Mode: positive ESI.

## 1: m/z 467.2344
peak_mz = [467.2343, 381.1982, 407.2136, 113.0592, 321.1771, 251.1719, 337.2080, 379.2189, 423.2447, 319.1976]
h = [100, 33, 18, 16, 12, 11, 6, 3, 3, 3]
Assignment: Likely formula C21H36N2O8 ([M+Na]+, ion C21H36N2NaO8+). Class: Carboxylic acids and derivatives. Retention time: 4.3 min.
Peak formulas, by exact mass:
467.2343 C21H36N2NaO8+ precursor
423.2447 C20H36N2NaO6+
407.2136 C19H32N2NaO6+
381.1982 C17H30N2NaO6+
379.2189 C18H32N2NaO5+
337.2080 C16H30N2NaO4+
321.1771 C15H26N2NaO4+
319.1976 C16H28N2NaO3+
251.1719 C12H24N2NaO2+
113.0592 C6H9O2+

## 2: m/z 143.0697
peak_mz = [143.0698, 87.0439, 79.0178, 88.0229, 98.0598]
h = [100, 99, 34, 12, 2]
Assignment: Likely formula C7H10O3 ([M+H]+, ion C7H11O3+). Retention time: 4.2 min.
Chance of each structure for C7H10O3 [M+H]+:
0.25 Glycidyl methacrylate, C=C(C)C(=O)OCC1CO1
0.13 C#CCOC(=O)CC(C)O (in silico)
0.62 not listed
Peak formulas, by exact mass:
143.0698 C7H11O3+ precursor
87.0439 C4H7O2+
79.0178 C5H3O+

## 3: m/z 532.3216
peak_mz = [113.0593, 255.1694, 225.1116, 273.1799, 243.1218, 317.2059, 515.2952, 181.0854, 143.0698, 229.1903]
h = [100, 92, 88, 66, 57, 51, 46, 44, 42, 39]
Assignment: Formula candidates: C25H46N3O9+ 0.69. If C25H46N3O9+: fragments: 515.2952 C25H43N2O9+, 317.2059 C15H29N2O5+, 273.1799 C13H25N2O4+, 255.1694 C13H23N2O3+, 243.1218 C12H19O5+, 229.1903 C12H25N2O2+, 225.1116 C12H17O4+, 181.0854 C10H13O3+, 143.0698 C7H11O3+, 113.0593 C6H9O2+. Precursor loses NH3 to 515.2952. Retention time: 4.2 min.

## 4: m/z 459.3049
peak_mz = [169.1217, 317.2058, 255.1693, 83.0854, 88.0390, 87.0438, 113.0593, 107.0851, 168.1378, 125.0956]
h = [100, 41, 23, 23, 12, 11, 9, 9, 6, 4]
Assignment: Tentative composition C23H43N2O7+. Retention time: 4.5 min.
Peak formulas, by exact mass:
317.2058 C15H29N2O5+
255.1693 C13H23N2O3+
169.1217 C10H17O2+
168.1378 C10H18NO+
113.0593 C6H9O2+
107.0851 C8H11+
88.0390 C3H6NO2+
87.0438 C4H7O2+
83.0854 C6H11+

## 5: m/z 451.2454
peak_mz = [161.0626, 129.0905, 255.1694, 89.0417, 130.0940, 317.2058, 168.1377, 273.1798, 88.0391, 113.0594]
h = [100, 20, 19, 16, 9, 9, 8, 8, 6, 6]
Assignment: Formula candidates: C20H39N2O7S+ 0.19. Small ions: 168.1377 C10H18NO+, 129.0905 C7H13O2+, 113.0594 C6H9O2+, 88.0391 C3H6NO2+. Retention time: 4.0 min.

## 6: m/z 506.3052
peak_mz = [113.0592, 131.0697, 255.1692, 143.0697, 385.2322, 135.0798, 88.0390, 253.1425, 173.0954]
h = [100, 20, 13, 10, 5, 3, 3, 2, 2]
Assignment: Formula candidates: C23H44N3O9+ 0.21. Small ions: 143.0697 C7H11O3+, 131.0697 C6H11O3+, 113.0592 C6H9O2+. Retention time: 4.1 min.

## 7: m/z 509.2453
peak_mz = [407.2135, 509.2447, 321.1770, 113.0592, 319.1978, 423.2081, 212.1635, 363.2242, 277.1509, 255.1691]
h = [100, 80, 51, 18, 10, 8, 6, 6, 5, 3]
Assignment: Likely formula C23H38N2O9 ([M+Na]+, ion C23H38N2NaO9+). Class: Carboxylic acids and derivatives. Retention time: 4.4 min.
Peak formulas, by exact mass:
509.2447 C23H38N2NaO9+ precursor
423.2081 C19H32N2NaO7+
407.2135 C19H32N2NaO6+
363.2242 C18H32N2NaO4+
321.1770 C15H26N2NaO4+
319.1978 C16H28N2NaO3+
277.1509 C13H22N2NaO3+
212.1635 C12H22NO2+
113.0592 C6H9O2+

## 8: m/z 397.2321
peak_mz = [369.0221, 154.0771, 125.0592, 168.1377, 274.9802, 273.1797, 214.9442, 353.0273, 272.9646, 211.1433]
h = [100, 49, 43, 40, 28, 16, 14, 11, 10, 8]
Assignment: Small ions: 168.1377 C10H18NO+, 125.0592 C7H9O2+. Retention time: 3.9 min.

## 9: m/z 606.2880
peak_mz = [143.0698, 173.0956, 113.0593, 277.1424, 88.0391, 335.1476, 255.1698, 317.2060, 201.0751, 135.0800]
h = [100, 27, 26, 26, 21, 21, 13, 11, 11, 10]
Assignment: Tentative composition C31H44NO11+. Retention time: 4.3 min.
Peak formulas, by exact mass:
335.1476 C18H23O6+
277.1424 C16H21O4+
201.0751 C9H13O5+
173.0956 C12H13O+
143.0698 C7H11O3+
135.0800 C9H11O+
113.0593 C6H9O2+
88.0391 C3H6NO2+

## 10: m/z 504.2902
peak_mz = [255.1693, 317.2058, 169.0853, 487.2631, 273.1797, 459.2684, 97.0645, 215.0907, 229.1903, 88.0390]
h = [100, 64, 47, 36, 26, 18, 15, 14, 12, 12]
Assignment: Likely formula C23H38N2O9 ([M+NH4]+, ion C23H42N3O9+). Retention time: 3.9 min.
Peak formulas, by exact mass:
487.2631 C23H39N2O9+
459.2684 C22H39N2O8+
317.2058 C15H29N2O5+
273.1797 C13H25N2O4+
255.1693 C13H23N2O3+
229.1903 C12H25N2O2+
215.0907 C10H15O5+
169.0853 C9H13O3+
97.0645 C6H9O+
88.0390 C3H6NO2+

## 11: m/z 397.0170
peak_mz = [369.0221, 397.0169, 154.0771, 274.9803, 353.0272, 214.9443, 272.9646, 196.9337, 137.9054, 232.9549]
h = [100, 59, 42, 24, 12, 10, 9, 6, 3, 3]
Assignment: Formula candidates: C19H14BrN2O3+ 0.29. Precursor loses CO to 369.0221, CO2 to 353.0272. Retention time: 4.2 min.

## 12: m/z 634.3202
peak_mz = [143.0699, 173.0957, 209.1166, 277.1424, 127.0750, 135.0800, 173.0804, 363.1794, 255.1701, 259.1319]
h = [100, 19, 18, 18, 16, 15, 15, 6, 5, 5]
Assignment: Tentative composition C33H48NO11+. Retention time: 4.4 min.
Peak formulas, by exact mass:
363.1794 C20H27O6+
277.1424 C16H21O4+
259.1319 C16H19O3+
209.1166 C12H17O3+
173.0957 C12H13O+
173.0804 C8H13O4+
143.0699 C7H11O3+
135.0800 C9H11O+
127.0750 C7H11O2+

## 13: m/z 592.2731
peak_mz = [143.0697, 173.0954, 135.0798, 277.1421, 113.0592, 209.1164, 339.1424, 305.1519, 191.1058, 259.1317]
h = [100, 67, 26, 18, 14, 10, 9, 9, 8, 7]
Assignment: Likely formula C30H38O11 ([M+NH4]+, ion C30H42NO11+). Class: Benzene and substituted derivatives. Retention time: 4.2 min.
Peak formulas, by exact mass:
339.1424 C17H23O7+
305.1519 C21H21O2+
277.1421 C16H21O4+
259.1317 C16H19O3+
209.1164 C12H17O3+
191.1058 C12H15O2+
173.0954 C12H13O+
143.0697 C7H11O3+
135.0798 C9H11O+
113.0592 C6H9O2+

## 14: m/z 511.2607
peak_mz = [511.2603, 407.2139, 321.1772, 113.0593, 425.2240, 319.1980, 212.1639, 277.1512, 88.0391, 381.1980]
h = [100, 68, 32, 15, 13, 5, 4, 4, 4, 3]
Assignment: Small ions: 113.0593 C6H9O2+, 88.0391 C3H6NO2+. Retention time: 4.2 min.

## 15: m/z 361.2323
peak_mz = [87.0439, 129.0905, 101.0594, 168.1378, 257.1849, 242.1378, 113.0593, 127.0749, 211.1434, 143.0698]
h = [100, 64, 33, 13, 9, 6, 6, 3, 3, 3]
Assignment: Likely formula C20H34O4 ([M+Na]+, ion C20H34NaO4+). A better scan would help confirm this. Retention time: 4.0 min.
Peak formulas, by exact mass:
129.0905 C7H13O2+
113.0593 C6H9O2+
101.0594 C5H9O2+
87.0439 C4H7O2+

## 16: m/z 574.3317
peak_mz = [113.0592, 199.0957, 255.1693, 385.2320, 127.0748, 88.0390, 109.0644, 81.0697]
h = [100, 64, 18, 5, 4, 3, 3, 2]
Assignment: Formula candidates: C27H48N3O10+ 0.18. Small ions: 113.0592 C6H9O2+. Retention time: 4.5 min.

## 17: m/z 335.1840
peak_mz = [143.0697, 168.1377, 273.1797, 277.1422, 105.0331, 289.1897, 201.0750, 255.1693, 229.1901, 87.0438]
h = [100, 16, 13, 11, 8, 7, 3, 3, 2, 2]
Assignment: Tentative composition C19H27O5+. Retention time: 4.2 min.
Peak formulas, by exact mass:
277.1422 C16H21O4+
143.0697 C7H11O3+
105.0331 C7H5O+

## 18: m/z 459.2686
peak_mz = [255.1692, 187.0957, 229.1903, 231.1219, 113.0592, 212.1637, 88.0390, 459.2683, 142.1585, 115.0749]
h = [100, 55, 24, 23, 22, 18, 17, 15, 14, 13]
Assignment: Likely formula C22H38N2O8 ([M+H]+, ion C22H39N2O8+). Retention time: 4.3 min.
Peak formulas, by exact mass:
459.2683 C22H39N2O8+ precursor
255.1692 C13H23N2O3+
231.1219 C11H19O5+
229.1903 C12H25N2O2+
212.1637 C12H22NO2+
187.0957 C9H15O4+
142.1585 C9H20N+
115.0749 C6H11O2+
113.0592 C6H9O2+
88.0390 C3H6NO2+

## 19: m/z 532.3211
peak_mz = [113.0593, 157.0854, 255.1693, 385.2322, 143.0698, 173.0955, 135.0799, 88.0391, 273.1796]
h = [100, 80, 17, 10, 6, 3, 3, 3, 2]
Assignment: Formula candidates: C25H46N3O9+ 0.26. Small ions: 157.0854 C8H13O3+, 143.0698 C7H11O3+, 113.0593 C6H9O2+. Retention time: 4.5 min.

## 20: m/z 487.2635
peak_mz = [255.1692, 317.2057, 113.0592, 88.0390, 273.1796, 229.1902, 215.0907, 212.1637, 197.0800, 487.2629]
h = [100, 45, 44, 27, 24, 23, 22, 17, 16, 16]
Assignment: Tentative composition C23H39N2O9+. Retention time: 3.9 min.
Peak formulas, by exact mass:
487.2629 C23H39N2O9+ precursor
317.2057 C15H29N2O5+
273.1796 C13H25N2O4+
255.1692 C13H23N2O3+
229.1902 C12H25N2O2+
215.0907 C10H15O5+
212.1637 C12H22NO2+
197.0800 C10H13O4+
113.0592 C6H9O2+
88.0390 C3H6NO2+

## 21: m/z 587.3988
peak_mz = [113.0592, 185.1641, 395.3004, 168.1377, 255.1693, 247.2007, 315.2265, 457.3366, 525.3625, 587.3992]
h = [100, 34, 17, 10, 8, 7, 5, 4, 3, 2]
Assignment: Likely formula C29H54N4O8 ([M+H]+, ion C29H55N4O8+). Class: Carboxylic acids and derivatives. Retention time: 4.3 min.
Peak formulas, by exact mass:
587.3992 C29H55N4O8+ precursor
457.3366 C23H45N4O5+
315.2265 C16H31N2O4+
255.1693 C13H23N2O3+
247.2007 C12H27N2O3+
185.1641 C10H21N2O+
168.1377 C10H18NO+
113.0592 C6H9O2+

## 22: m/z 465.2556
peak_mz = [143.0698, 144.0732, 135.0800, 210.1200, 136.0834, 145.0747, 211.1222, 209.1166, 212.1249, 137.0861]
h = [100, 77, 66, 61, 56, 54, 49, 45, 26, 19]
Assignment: Small ions: 143.0698 C7H11O3+, 135.0800 C9H11O+. Retention time: 4.1 min.

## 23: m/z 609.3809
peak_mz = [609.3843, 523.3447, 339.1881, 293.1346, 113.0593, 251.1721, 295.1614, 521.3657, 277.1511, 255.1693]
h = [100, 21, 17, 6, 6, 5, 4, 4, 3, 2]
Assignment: Likely formula C29H54N4O8 ([M+Na]+, ion C29H54N4NaO8+). Class: Carboxylic acids and derivatives. This ion alone may not settle the call. Retention time: 4.4 min.
Peak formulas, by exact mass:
609.3843 C29H54N4NaO8+ precursor
523.3447 C25H48N4NaO6+
521.3657 C26H50N4NaO5+
339.1881 C15H28N2NaO5+
295.1614 C13H24N2NaO4+
293.1346 C14H22NaO5+
277.1511 C13H22N2NaO3+
255.1693 C13H23N2O3+
251.1721 C12H24N2NaO2+
113.0593 C6H9O2+

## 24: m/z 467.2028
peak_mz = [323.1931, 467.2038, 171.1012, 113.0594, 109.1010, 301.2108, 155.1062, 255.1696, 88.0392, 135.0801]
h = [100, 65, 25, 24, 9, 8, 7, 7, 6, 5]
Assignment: Tentative composition C25H32NaO7+. This ion alone may not settle the call. Retention time: 4.4 min.

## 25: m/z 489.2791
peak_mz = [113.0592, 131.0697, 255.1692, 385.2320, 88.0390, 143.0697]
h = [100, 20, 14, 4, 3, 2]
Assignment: Tentative composition C23H41N2O9+. This ion alone may not settle the call. Retention time: 4.2 min.
Peak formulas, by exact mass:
385.2320 C19H33N2O6+
255.1692 C13H23N2O3+
131.0697 C6H11O3+
113.0592 C6H9O2+

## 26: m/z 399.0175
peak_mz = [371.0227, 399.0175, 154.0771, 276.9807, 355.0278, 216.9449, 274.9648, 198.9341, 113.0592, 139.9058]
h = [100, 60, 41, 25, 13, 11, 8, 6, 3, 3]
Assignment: Formula candidates: C15H16BrN2O6+ 0.08. Precursor loses CO to 371.0227, CO2 to 355.0278. Retention time: 3.9 min.

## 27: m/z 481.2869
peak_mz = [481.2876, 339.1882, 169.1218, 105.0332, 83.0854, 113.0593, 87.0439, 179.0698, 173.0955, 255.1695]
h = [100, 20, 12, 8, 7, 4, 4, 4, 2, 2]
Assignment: Formula candidates: C23H42N2NaO7+ 0.21. Small ions: 169.1218 C10H17O2+, 113.0593 C6H9O2+, 87.0439 C4H7O2+, 83.0854 C6H11+. Retention time: 4.6 min.

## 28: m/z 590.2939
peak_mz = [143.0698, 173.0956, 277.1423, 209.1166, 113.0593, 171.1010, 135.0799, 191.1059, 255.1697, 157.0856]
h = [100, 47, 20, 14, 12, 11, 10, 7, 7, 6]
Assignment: Formula candidates: C31H44NO10+ 0.83. The first would be C31H40O10 as [M+NH4]+. If C31H44NO10+: peaks explained: 277.1423 C16H21O4+, 209.1166 C12H17O3+, 191.1059 C12H15O2+, 173.0956 C12H13O+, 171.1010 C9H15O3+, 157.0856 C8H13O3+, 143.0698 C7H11O3+, 135.0799 C9H11O+, 113.0593 C6H9O2+. Retention time: 4.4 min.

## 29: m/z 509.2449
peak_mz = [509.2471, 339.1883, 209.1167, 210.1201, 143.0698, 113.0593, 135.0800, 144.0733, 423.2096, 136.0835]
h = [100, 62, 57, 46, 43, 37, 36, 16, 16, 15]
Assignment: Likely formula C23H38N2O9 ([M+Na]+, ion C23H38N2NaO9+). Class: Carboxylic acids and derivatives. A better scan would help confirm this. Retention time: 3.9 min.
Peak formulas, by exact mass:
509.2471 C23H38N2NaO9+ precursor
423.2096 C19H32N2NaO7+
339.1883 C15H28N2NaO5+
209.1167 C12H17O3+
143.0698 C7H11O3+
135.0800 C9H11O+
113.0593 C6H9O2+

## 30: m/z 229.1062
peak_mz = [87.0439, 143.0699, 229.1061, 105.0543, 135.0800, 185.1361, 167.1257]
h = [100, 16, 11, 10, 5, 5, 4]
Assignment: Tentative composition C11H17O5+. May be an in-source fragment. Retention time: 3.9 min.
Peak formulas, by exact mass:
229.1061 C11H17O5+ precursor
143.0699 C7H11O3+
135.0800 C9H11O+
105.0543 C4H9O3+
87.0439 C4H7O2+

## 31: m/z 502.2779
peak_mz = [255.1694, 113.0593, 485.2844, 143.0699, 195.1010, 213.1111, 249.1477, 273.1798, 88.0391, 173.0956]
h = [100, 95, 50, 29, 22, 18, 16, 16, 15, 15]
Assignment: Likely formula C28H36O7 ([M+NH4]+, ion C28H40NO7+). Class: Benzene and substituted derivatives. A better scan would help confirm this. Retention time: 4.5 min.
Peak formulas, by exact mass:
249.1477 C15H21O3+
213.1111 C11H17O4+
195.1010 C11H15O3+
173.0956 C12H13O+
143.0699 C7H11O3+
113.0593 C6H9O2+

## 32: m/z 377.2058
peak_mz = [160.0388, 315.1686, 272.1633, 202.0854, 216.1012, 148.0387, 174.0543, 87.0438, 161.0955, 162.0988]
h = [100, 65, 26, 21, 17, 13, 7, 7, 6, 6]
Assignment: Likely formula C20H28N2O5 ([M+H]+, ion C20H29N2O5+). Retention time: 4.0 min.
Peak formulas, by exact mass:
315.1686 C18H23N2O3+
272.1633 C17H22NO2+
216.1012 C13H14NO2+
202.0854 C12H12NO2+
174.0543 C10H8NO2+
161.0955 C11H13O+
160.0388 C9H6NO2+
148.0387 C8H6NO2+
87.0438 C4H7O2+

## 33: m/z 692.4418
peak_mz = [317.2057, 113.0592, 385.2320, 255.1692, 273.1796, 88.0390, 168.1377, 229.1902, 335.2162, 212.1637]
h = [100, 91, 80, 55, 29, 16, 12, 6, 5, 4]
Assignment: Likely formula C32H58N4O11 ([M+NH4]+, ion C32H62N5O11+). Class: Carboxylic acids and derivatives. Retention time: 4.5 min.
Peak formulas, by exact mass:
385.2320 C19H33N2O6+
335.2162 C15H31N2O6+
317.2057 C15H29N2O5+
273.1796 C13H25N2O4+
255.1692 C13H23N2O3+
229.1902 C12H25N2O2+
212.1637 C12H22NO2+
168.1377 C10H18NO+
113.0592 C6H9O2+
88.0390 C3H6NO2+

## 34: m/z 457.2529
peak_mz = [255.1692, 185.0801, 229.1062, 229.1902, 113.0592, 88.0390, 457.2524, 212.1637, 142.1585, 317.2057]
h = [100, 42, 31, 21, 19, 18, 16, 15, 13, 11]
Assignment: Tentative composition C22H37N2O8+. Retention time: 4.2 min.
Peak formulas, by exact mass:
457.2524 C22H37N2O8+ precursor
317.2057 C15H29N2O5+
255.1692 C13H23N2O3+
229.1902 C12H25N2O2+
229.1062 C11H17O5+
212.1637 C12H22NO2+
185.0801 C9H13O4+
142.1585 C9H20N+
113.0592 C6H9O2+
88.0390 C3H6NO2+

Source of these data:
Sample origin: Homo sapiens
Mass spectrometer: Q Exactive
Method: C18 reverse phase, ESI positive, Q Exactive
Clinical group: no disease reported
Extract: methanol-water (1:1)
Material: tooth powder
Title: phase2 1000 teeth
Tags: Teeth, Stains
Repository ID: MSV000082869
